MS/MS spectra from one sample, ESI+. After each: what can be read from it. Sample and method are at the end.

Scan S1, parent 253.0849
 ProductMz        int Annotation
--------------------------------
  103.0526          4
  147.0431          5 C9H7O2+ (loss of C7H6O)
  151.0376          9 C8H7O3+ (loss of C8H6)
  178.0782          3
  179.0851          7 C14H11+ (loss of C2H2O3)
  181.0649          3 C13H9O+ (loss of C3H4O2)
  182.0720         16 C13H10O+•
  197.0948         12 C14H13O+ (loss of C2O2)
  210.0671          3 C14H10O2+•
  253.0848        100 C16H13O3+ precursor
Identity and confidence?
Ion C16H13O3+, likely [M+H]+ of C16H12O3; structure open. (p = 0.79). RT = 5.2 min

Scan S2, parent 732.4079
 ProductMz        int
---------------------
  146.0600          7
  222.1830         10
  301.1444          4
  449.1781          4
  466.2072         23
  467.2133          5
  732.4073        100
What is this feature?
Tentative formulas, best first: C41H59NNaO9+ (score 0.12, explains 100%). RT = 5.2 min

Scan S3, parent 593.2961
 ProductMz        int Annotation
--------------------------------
  120.0805         11  C8H10N+
  146.0605        100  C9H8NO+
  182.1529         31 C11H20NO+
  203.0802         55 C11H11N2O2+
  210.1495         27
  236.1058         15 C16H14NO+
  265.0854         20 C17H13O3+
  282.1122         30 C17H16NO3+
  293.1291         17
  327.1374         11 C23H19O2+
Annotation?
Tentative composition C32H41N4O7+. (p = 0.87). RT = 5.5 min

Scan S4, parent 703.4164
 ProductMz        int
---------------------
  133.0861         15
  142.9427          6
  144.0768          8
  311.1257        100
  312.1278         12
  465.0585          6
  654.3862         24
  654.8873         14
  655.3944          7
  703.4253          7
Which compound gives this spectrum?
Small ions: 133.0861 C6H13O3+. RT = 6.0 min

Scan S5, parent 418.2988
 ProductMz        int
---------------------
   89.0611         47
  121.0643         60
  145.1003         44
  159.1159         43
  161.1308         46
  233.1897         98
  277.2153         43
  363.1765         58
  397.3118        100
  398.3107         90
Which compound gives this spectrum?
Small ions: 159.1159 C12H15+, 145.1003 C11H13+, 121.0643 C8H9O+. RT = 6.0 min

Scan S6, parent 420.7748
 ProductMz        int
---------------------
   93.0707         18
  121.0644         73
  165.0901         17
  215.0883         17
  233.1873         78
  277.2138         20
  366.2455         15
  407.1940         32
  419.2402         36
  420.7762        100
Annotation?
Small ions: 121.0644 C8H9O+. RT = 6.1 min

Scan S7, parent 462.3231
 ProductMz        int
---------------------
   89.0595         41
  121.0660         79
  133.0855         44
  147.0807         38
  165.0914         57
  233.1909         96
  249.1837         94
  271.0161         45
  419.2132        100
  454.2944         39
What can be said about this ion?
Small ions: 133.0855 C6H13O3+, 89.0595 C4H9O2+. Often a marker: 133.0855 (polyethylene glycol unit), 89.0595 (polyethylene glycol unit); isomers are possible. RT = 6.1 min

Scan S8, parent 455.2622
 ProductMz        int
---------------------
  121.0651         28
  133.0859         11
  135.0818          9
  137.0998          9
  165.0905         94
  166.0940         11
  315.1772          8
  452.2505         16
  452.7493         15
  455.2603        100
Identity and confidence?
Small ions: 133.0859 C6H13O3+, 121.0651 C8H9O+. RT = 7.0 min

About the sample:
Source: Homo sapiens
Instrument: maXis
Preparation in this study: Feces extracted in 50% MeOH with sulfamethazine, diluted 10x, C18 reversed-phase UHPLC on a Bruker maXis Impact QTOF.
Run details: material: feces; extract: 50% methanol; method: C18 RP-UHPLC, Bruker maXis Impact; treatment: with buffer; clinical group: HIV infection with opioid and methamphetamine addiction
Project: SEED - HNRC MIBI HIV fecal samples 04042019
